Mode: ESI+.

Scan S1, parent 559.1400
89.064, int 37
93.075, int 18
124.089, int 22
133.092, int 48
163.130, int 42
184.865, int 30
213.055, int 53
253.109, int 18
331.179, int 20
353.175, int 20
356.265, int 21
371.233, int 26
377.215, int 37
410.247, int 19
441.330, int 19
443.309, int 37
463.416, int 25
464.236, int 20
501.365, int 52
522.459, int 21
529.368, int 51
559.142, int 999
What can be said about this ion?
Ion formula probably C32H24NaO8+. This scan alone may not settle the call. Retention time: 643 s.

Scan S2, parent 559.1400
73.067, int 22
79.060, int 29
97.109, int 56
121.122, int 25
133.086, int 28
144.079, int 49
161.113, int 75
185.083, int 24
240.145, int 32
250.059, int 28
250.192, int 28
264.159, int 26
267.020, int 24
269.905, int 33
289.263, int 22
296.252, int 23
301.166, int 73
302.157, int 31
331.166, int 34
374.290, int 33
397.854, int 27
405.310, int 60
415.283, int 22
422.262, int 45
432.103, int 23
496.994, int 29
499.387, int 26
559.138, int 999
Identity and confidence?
Ion formula probably C32H24NaO8+. This scan alone may not settle the call. Retention time: 644 s.

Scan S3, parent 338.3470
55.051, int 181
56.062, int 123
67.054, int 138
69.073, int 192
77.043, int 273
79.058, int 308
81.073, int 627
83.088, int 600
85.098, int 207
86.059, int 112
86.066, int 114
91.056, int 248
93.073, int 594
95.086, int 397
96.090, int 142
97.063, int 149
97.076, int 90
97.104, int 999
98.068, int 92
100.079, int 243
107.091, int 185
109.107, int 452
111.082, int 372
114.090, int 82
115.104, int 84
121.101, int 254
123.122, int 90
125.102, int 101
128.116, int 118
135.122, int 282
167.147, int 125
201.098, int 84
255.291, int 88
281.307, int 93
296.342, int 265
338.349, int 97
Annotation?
Low-mass fragments fit 111.082 C7H11O+, 97.076 C5H9N2+, 95.086 C7H11+. Retention time: 646 s.

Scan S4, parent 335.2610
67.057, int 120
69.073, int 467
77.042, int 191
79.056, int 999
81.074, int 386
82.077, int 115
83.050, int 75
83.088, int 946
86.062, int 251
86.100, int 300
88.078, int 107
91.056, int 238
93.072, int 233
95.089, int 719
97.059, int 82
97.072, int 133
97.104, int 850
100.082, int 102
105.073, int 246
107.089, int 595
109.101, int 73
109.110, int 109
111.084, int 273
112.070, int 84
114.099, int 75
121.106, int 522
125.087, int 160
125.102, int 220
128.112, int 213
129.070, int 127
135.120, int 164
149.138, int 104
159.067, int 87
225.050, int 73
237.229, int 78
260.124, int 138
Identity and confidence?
Ion formula probably C21H35O3+. Some main peaks are unassigned, so the spectrum may be mixed. Retention time: 646 s.

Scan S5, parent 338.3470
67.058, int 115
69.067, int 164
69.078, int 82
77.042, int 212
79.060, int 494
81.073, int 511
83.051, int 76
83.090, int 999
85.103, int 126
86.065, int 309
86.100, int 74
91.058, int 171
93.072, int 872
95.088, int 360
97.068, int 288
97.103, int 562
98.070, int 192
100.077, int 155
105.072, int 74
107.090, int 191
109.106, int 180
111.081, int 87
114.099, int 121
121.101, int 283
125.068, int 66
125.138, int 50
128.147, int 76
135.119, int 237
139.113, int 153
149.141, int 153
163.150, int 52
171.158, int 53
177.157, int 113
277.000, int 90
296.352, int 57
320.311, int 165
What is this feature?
Low-mass fragments fit 121.101 C9H13+, 100.077 C5H10NO+. Retention time: 647 s.

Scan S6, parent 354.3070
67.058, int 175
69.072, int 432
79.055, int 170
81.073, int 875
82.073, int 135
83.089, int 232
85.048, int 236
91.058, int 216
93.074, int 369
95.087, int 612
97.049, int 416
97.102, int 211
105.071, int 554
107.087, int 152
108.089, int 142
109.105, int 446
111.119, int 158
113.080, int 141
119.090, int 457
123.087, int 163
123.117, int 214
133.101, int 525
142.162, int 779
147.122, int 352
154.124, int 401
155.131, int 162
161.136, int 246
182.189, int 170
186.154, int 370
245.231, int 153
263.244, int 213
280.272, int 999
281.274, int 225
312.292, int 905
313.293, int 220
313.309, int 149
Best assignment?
Low-mass fragments fit 154.124 C9H16NO+, 105.071 C8H9+, 97.102 C7H13+, 79.055 C6H7+. Retention time: 648 s.

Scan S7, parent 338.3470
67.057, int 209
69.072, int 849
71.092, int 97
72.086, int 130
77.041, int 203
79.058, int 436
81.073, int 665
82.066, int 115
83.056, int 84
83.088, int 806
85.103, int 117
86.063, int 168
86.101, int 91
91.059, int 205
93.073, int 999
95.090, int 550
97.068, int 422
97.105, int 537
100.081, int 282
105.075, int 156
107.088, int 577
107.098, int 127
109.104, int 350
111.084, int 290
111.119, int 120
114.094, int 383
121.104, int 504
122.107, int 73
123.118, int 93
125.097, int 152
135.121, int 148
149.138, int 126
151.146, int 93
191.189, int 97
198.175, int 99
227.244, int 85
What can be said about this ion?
Low-mass fragments fit 123.118 C9H15+, 82.066 C5H8N+. Retention time: 648 s.

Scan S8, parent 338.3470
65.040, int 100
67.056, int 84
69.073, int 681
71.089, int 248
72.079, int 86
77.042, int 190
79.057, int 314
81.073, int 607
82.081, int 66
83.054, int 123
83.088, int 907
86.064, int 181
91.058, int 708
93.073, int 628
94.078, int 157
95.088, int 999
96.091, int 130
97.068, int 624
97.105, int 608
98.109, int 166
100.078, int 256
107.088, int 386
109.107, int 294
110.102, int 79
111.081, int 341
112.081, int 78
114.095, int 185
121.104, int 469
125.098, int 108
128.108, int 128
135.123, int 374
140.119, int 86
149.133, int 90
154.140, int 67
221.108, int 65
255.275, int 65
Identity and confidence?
Low-mass fragments fit 128.108 C7H14NO+, 111.081 C7H11O+. Retention time: 649 s.

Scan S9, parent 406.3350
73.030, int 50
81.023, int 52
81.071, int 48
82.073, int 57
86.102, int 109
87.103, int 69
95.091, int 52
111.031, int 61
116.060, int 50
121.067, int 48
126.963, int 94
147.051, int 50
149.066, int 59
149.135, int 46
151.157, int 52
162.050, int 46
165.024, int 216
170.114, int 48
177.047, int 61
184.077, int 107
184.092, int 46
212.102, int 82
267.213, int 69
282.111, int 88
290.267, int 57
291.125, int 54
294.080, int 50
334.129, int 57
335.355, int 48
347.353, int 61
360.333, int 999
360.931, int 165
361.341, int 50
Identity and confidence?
Ion formula probably C25H44NO3+. Retention time: 649 s.

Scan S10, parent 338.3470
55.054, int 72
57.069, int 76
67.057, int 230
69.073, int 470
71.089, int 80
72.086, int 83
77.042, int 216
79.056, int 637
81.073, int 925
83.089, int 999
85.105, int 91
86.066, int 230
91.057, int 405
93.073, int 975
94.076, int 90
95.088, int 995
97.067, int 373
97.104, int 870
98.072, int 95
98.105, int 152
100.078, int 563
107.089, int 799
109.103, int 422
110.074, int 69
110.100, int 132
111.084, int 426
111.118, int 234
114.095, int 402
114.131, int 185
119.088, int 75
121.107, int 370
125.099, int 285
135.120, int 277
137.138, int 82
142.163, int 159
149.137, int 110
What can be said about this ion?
Low-mass fragments fit 111.118 C8H15+, 55.054 C4H7+. Retention time: 650 s.

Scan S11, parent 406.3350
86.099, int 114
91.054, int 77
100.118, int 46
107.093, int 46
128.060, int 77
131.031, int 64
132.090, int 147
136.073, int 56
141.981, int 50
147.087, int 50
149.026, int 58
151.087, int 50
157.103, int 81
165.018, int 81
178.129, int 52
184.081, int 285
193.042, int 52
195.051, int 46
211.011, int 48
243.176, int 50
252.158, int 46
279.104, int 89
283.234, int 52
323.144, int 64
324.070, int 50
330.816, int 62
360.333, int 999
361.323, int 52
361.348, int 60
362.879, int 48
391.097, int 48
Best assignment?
Ion formula probably C25H44NO3+. Retention time: 651 s.

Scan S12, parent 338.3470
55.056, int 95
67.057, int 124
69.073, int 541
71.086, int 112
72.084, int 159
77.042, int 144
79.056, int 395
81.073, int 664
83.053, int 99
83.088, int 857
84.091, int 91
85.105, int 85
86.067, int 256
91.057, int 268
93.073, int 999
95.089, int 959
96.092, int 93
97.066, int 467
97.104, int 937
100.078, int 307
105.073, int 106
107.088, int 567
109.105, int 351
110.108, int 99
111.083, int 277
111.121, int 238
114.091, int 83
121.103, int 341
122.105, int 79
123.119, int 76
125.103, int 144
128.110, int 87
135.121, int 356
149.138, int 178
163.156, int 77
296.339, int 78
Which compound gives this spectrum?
Low-mass fragments fit 121.103 C9H13+, 71.086 C5H11+. Retention time: 651 s.

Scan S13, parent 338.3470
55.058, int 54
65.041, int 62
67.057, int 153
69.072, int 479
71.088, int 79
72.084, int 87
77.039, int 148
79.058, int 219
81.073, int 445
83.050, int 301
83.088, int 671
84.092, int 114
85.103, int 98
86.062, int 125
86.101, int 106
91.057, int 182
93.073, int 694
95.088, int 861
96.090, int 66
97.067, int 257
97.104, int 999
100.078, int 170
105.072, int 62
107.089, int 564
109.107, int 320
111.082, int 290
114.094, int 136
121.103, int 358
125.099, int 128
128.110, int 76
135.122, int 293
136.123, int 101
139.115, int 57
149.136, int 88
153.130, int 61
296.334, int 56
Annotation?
Low-mass fragments fit 83.050 C5H7O+, 77.039 C6H5+. Retention time: 652 s.

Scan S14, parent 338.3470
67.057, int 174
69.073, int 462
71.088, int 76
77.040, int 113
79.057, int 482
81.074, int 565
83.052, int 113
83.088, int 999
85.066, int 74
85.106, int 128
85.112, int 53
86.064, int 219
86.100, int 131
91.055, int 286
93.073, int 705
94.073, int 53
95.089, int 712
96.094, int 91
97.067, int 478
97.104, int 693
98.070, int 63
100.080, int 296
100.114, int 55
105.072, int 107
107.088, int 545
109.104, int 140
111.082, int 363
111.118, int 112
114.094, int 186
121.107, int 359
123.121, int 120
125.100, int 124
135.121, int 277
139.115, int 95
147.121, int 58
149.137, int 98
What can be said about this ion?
Low-mass fragments fit 111.118 C8H15+, 111.082 C7H11O+, 91.055 C7H7+. Often a marker: 91.055 (benzyl or tropylium); isomers are possible. Retention time: 652 s.

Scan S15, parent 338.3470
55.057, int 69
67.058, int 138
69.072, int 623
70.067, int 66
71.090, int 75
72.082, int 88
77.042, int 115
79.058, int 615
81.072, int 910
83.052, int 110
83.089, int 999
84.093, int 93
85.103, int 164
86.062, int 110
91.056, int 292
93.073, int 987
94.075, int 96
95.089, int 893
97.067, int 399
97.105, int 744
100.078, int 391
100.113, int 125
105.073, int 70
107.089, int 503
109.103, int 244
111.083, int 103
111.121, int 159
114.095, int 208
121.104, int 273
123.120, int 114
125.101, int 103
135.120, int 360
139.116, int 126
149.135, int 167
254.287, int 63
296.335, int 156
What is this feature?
Precursor loses C2H2O to 296.335. Low-mass fragments fit 100.113 C6H14N+. Retention time: 653 s.

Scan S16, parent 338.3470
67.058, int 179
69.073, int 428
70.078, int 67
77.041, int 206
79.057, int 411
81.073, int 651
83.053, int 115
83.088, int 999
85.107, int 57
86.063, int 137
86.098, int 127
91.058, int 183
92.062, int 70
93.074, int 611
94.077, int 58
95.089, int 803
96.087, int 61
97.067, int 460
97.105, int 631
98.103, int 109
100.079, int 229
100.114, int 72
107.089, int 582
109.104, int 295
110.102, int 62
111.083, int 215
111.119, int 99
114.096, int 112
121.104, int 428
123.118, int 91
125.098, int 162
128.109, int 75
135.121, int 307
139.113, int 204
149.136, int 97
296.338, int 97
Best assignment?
Low-mass fragments fit 123.118 C9H15+. Retention time: 654 s.

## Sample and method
Source: Bacillus velezensis
Instrument: Xevo G2 Q-Tof
Study design: Bacillus velezensis was grown alone and in co-culture with the pathogens Burkholderia glumae, Gaeumannomyces graminis and Rhizoctonia solani on LB or PDA. Extracts from monocultures, co-culture zones and interaction zones were compared with medium blanks to study metabolites produced during antagonism.
Preparation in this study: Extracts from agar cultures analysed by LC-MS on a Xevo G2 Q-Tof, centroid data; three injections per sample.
Sample: medium: LB; treatment: monoculture (no co-culture partner)
Title: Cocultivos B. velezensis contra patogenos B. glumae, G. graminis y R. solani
